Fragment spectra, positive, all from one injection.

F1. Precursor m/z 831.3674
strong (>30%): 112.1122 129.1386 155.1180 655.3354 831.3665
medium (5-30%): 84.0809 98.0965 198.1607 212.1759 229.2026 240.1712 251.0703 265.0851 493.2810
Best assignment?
Neutral losses: C6H8O6 to 655.3354. Fragments with one fitting formula: 155.1180 C8H15N2O+, 129.1386 C7H17N2+, 112.1122 C7H14N+, 98.0965 C6H12N+, 84.0809 C5H10N+. Possible markers: 84.0809 (lysine or pipecolate immonium). tR 0.6 min.

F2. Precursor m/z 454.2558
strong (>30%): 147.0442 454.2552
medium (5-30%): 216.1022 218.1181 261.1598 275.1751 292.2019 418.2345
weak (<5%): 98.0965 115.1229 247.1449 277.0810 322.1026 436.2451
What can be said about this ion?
Candidate ion formulas, none certain: C22H36N3O7+, score 0.48. Neutral losses: C6H10O5 to 292.2019. tR 0.7 min.

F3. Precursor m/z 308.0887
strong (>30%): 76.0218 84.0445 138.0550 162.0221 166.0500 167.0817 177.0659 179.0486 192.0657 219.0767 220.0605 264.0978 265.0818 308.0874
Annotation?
Reads as calcium adduct ion (CaC9H20N2O7+). Confidence 0.51. tR 0.7 min.

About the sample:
Organism or sample type: Zea mays
Acquired on: Q-Exactive
Preparation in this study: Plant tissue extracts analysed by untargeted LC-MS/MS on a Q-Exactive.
Treatment: uninoculated control
Material: sprout
Time: time point T4
Project: Corn Time Laps II
Keywords: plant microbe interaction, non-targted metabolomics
